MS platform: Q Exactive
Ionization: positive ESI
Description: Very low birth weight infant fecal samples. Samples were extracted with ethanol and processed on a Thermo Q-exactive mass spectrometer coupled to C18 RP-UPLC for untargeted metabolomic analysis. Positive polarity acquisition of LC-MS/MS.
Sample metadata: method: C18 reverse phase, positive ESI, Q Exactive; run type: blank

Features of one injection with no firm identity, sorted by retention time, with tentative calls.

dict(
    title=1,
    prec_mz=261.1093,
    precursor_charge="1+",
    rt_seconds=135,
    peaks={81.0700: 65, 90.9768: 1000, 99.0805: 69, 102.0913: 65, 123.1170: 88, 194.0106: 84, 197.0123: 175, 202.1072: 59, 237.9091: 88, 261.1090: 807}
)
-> Best ion formula, uncertain: C13H18NaO4+. This ion alone may not settle the call. Much of the strong signal is not assigned to this ion.

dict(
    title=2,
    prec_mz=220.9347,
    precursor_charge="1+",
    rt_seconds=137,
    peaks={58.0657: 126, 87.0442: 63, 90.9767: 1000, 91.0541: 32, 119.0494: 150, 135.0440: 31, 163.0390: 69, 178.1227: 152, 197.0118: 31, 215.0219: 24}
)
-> Unassigned.

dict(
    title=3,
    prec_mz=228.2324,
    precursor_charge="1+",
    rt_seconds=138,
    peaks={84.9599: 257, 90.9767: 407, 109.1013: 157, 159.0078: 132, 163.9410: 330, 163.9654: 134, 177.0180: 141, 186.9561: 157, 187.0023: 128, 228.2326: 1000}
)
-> The ion is C14H30NO+. This scan alone may not settle the call. Much of the strong signal is not assigned to this ion.

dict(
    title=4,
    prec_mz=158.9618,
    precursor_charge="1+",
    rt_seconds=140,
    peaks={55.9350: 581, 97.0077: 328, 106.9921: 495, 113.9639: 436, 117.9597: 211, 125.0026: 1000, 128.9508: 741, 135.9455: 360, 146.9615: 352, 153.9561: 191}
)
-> Reads as inorganic or metal-containing ion.

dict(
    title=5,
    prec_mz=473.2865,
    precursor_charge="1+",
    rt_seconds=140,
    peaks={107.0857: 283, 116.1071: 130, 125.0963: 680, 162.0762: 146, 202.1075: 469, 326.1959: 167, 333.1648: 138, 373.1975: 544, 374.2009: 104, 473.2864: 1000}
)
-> Tentative formulas, best first: C23H41N2O8+, score 0.42. Low-mass fragments fit 125.0963 C8H13O+, 116.1071 C6H14NO+, 107.0857 C8H11+.

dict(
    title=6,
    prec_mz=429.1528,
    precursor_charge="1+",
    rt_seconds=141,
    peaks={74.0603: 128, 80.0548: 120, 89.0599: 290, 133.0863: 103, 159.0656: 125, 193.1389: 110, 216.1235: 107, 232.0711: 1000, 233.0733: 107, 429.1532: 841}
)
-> Ion C21H26NaO8+, likely [M+Na]+ of C21H26O8; structure open. This scan alone may not settle the call.
Candidates for C21H26O8 [M+Na]+, with the chance of each: 31% COc1cc(C(O)C(CO)Oc2c(OC)cc(C=CCO)cc2OC)ccc1O | 69% other
Assigned peaks: 89.0599 = C4H9O2+ | 133.0863 = C6H13O3+ | 159.0656 = C7H11O4+ | 232.0711 = C11H13NaO4+• | 429.1532 = C21H26NaO8+ (precursor)

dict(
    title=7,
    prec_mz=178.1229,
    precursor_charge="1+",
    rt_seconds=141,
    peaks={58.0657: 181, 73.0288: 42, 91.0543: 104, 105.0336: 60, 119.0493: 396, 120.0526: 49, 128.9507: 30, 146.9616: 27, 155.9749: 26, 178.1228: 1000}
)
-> Ion C11H16NO+, likely [M]+ of C11H16NO; structure open.
Candidates for C11H16NO [M]+, with the chance of each: 52% trimethyl(phenacyl)azanium, C[N+](C)(C)CC(=O)c1ccccc1 | 48% other
Assigned peaks: 58.0657 = C3H8N+ | 91.0543 = C7H7+ (loss of C4H9NO) | 105.0336 = C7H5O+ (loss of C4H11N) | 119.0493 = C8H7O+ (loss of C3H9N) | 178.1228 = C11H16NO+ (precursor)

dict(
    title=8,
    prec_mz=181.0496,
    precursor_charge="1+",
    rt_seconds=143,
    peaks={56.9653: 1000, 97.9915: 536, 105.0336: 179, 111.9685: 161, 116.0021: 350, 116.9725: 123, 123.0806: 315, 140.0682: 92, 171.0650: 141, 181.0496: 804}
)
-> Best ion formula, uncertain: C9H9O4+. Much of the strong signal is not assigned to this ion.

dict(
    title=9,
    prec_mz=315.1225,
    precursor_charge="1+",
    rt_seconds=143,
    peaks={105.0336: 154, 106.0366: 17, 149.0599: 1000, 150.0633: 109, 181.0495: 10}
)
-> Likely Diethylene glycol dibenzoate, O=C(OCCOCCOC(=O)c1ccccc1)c1ccccc1 (C18H18O5, [M+H]+).
Candidates for C18H18O5 [M+H]+, with the chance of each: 84% Diethylene glycol dibenzoate, O=C(OCCOCCOC(=O)c1ccccc1)c1ccccc1 | 16% other
Assigned peaks: 105.0336 = C7H5O+ benzoyl | 149.0599 = C9H9O2+ (*CCOC(=O)c1ccccc1)

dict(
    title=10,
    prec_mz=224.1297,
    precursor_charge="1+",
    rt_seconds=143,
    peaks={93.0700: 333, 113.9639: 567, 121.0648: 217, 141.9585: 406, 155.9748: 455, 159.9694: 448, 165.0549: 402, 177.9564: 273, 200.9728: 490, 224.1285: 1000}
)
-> The ion is C12H18NO3+. This scan alone may not settle the call. Much of the strong signal is not assigned to this ion.

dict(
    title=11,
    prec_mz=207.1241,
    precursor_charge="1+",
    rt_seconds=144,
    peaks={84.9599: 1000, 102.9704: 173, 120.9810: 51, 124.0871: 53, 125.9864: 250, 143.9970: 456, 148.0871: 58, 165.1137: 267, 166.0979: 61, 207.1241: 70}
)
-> Best ion formula, uncertain: C10H15N4O+. This spectrum alone may not be enough to confirm it. Much of the strong signal is not assigned to this ion.

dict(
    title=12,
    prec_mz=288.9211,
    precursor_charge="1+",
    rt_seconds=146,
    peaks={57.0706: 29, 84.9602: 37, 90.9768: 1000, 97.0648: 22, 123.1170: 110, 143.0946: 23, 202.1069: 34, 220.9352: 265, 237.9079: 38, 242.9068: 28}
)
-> Reads as inorganic or metal-containing ion.

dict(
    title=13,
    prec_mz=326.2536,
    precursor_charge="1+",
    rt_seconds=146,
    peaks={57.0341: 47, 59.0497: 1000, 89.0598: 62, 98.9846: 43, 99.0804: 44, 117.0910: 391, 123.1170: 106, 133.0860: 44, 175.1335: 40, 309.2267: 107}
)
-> [M+NH4]+ of C15H32O6; best candidate, uncertain: PPG (5), CC(O)COC(C)COC(C)COC(C)COC(C)CO.
Candidates for C15H32O6 [M+NH4]+, with the chance of each: 68% PPG (5), CC(O)COC(C)COC(C)COC(C)COC(C)CO | 9% OCCCOCCCOCCCOCCCOCCCO | 3% CC(O)COCC(C)OC(C)COCC(C)OC(C)CO | 20% other
Assigned peaks: 57.0341 = C3H5O+ | 59.0497 = C3H7O+ | 89.0598 = C4H9O2+ | 99.0804 = C6H11O+ | 117.0910 = C6H13O2+ | 123.1170 = C9H15+ | 133.0860 = C6H13O3+ | 309.2267 = C15H33O6+ (loss of NH3)

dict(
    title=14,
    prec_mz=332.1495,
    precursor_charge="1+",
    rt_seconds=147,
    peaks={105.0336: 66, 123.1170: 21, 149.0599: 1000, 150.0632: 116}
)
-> [M+NH4]+ of C18H18O5; best candidate, uncertain: Diethylene glycol dibenzoate, O=C(OCCOCCOC(=O)c1ccccc1)c1ccccc1.
Candidates for C18H18O5 [M+NH4]+, with the chance of each: 70% Diethylene glycol dibenzoate, O=C(OCCOCCOC(=O)c1ccccc1)c1ccccc1 | 30% other
Assigned peaks: 105.0336 = C7H5O+ | 149.0599 = C9H9O2+

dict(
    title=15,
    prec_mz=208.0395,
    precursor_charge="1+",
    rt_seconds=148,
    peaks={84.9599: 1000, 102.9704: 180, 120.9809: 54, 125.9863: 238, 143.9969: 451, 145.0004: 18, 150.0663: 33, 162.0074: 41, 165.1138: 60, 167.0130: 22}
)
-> Probably not a sample metabolite as such: calcium adduct ion, CaC7H10N3O2+.

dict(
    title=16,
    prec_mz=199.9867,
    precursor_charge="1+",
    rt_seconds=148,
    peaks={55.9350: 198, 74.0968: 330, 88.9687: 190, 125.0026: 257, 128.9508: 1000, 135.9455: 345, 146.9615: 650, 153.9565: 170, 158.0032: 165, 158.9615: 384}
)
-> Reads as inorganic or metal-containing ion.

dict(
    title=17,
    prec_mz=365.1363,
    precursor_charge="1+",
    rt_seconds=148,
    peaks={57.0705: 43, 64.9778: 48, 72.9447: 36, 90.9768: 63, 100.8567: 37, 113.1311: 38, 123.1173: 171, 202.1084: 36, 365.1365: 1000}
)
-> The ion is C20H22NaO5+. This ion alone may not settle the call.

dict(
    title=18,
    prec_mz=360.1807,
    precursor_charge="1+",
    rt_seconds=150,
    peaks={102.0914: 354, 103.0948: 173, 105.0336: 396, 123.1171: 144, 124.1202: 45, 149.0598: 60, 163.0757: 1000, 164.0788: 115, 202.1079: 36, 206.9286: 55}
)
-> Best ion formula, uncertain: C20H26NO5+.
Assigned peaks: 105.0336 = C7H5O+ | 123.1171 = C9H15+ | 149.0598 = C9H9O2+ | 163.0757 = C10H11O2+

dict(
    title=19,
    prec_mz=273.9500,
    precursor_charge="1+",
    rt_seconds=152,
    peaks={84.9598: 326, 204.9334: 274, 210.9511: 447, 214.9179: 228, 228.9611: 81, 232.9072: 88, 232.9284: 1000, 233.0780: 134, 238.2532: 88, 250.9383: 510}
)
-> Reads as inorganic or metal-containing ion.

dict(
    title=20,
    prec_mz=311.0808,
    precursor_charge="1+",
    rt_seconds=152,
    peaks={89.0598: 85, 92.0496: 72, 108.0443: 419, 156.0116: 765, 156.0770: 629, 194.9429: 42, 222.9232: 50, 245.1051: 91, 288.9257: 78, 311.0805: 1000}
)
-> Likely Sulfadimethoxine, COc1cc(NS(=O)(=O)c2ccc(N)cc2)nc(OC)n1 (C12H14N4O4S, [M+H]+).
Candidates for C12H14N4O4S [M+H]+, with the chance of each: 76% Sulfadimethoxine, COc1cc(NS(=O)(=O)c2ccc(N)cc2)nc(OC)n1 | 9% sulphamoprine, COc1cc(OC)nc(NS(=O)(=O)c2ccc(N)cc2)n1 | 5% Sulfadoxine, COc1ncnc(NS(=O)(=O)c2ccc(N)cc2)c1OC | 10% other
Assigned peaks: 89.0598 = C4H9O2+ | 92.0496 = C6H6N+ (*c1ccc(N)cc1) | 108.0443 = C6H6NO+ | 156.0116 = C6H6NO2S+ (*S(=O)(=O)c1ccc(N)cc1) | 156.0770 = C6H10N3O2+ (*Nc1cc(OC)nc(OC)n1) | 311.0805 = C12H15N4O4S+ (precursor)

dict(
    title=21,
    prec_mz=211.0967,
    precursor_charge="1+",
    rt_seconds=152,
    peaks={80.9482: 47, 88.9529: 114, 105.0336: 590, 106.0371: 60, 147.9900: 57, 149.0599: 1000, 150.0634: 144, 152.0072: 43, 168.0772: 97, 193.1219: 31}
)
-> [M+H]+ of C11H14O4; best candidate, uncertain: 2-(2-Hydroxyethoxy)ethyl benzoate, O=C(OCCOCCO)c1ccccc1. Likely class: Benzene and substituted derivatives.
Candidates for C11H14O4 [M+H]+, with the chance of each: 57% 2-(2-Hydroxyethoxy)ethyl benzoate, O=C(OCCOCCO)c1ccccc1 | 43% other
Assigned peaks: 105.0336 = C7H5O+ | 149.0599 = C9H9O2+ (loss of C2H6O2)

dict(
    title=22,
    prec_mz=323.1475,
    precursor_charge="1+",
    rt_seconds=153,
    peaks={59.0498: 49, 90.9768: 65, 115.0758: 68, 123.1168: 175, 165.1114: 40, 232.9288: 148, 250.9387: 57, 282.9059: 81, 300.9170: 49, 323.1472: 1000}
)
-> Best ion formula, uncertain: C15H24NaO6+. This scan alone may not settle the call.

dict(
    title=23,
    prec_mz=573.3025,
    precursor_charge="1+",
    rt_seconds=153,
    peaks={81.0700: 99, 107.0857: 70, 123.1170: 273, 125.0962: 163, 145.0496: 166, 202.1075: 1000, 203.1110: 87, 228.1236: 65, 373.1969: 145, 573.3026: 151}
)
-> Tentative formulas, best first: C27H45N2O11+, score 0.30. Low-mass fragments fit 125.0962 C8H13O+, 123.1170 C9H15+, 107.0857 C8H11+, 81.0700 C6H9+.

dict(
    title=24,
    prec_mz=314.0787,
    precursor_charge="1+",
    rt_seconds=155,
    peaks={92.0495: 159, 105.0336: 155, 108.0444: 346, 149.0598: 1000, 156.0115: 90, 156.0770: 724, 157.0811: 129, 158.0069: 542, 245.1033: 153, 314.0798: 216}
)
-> Low-mass fragments fit 92.0495 C6H6N+.

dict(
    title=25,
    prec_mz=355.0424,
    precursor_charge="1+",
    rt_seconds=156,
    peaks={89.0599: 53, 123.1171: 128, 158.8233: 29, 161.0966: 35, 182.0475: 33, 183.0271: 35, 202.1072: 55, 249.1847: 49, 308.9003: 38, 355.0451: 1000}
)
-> Low-mass fragments fit 123.1171 C9H15+, 89.0599 C4H9O2+. Possible markers: 89.0599 (polyethylene glycol unit).

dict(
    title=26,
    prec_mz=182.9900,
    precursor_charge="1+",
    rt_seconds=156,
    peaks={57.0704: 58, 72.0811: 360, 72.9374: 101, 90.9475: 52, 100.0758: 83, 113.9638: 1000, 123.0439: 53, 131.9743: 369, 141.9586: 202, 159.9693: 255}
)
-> Reads as inorganic or metal-containing ion. This scan alone may not settle the call.

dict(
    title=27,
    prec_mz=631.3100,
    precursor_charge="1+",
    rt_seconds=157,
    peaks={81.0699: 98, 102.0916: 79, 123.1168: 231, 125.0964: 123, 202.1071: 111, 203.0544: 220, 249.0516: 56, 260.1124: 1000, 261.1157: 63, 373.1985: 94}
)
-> Best ion formula, uncertain: C32H48NaO11+. This ion alone may not settle the call. Much of the strong signal is not assigned to this ion.

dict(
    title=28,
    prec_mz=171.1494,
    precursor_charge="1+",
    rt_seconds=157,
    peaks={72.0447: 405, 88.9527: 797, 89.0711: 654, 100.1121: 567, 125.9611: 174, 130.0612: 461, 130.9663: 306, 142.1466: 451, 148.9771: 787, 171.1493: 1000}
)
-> Ion C9H19N2O+, likely [M+H]+ of C9H18N2O; structure open.

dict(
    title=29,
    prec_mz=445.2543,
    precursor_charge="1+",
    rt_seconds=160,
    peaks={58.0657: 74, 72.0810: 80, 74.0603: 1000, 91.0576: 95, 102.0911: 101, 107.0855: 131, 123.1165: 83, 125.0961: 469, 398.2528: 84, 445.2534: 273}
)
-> Tentative formulas, best first: C21H37N2O8+, score 0.38. Low-mass fragments fit 123.1165 C9H15+, 107.0855 C8H11+, 74.0603 C3H8NO+, 72.0810 C4H10N+, 58.0657 C3H8N+.

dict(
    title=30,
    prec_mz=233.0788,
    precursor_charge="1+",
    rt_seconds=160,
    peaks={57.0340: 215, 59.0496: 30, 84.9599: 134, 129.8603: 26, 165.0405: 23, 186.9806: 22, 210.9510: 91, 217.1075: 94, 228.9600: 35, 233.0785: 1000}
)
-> The ion is C11H14NaO4+. This scan alone may not settle the call.

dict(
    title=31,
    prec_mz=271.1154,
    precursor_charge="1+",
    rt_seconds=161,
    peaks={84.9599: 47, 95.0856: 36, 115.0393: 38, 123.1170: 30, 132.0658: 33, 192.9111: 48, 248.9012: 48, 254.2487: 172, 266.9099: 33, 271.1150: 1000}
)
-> The ion is C11H20NaO6+. This ion alone may not settle the call.

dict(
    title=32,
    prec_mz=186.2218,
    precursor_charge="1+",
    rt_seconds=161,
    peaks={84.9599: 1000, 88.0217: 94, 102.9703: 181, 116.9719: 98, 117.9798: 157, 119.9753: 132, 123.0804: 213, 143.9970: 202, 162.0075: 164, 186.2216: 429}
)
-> Best ion formula, uncertain: C12H28N+. This scan alone may not settle the call. Much of the strong signal is not assigned to this ion.

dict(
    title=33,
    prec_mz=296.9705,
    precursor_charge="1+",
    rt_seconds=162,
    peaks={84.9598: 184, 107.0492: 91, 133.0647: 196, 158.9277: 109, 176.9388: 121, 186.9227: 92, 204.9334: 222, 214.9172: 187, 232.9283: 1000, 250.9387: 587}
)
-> Reads as inorganic or metal-containing ion.

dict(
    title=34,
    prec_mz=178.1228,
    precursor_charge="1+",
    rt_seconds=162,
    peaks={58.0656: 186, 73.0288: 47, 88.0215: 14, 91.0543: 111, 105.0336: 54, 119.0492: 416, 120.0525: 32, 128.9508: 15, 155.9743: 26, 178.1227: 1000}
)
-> Ion C11H16NO+, likely [M]+ of C11H16NO; structure open.
Candidates for C11H16NO [M]+, with the chance of each: 52% trimethyl(phenacyl)azanium, C[N+](C)(C)CC(=O)c1ccccc1 | 48% other
Assigned peaks: 58.0656 = C3H8N+ | 91.0543 = C7H7+ (loss of C4H9NO) | 105.0336 = C7H5O+ (loss of C4H11N) | 119.0492 = C8H7O+ (loss of C3H9N) | 178.1227 = C11H16NO+ (precursor)
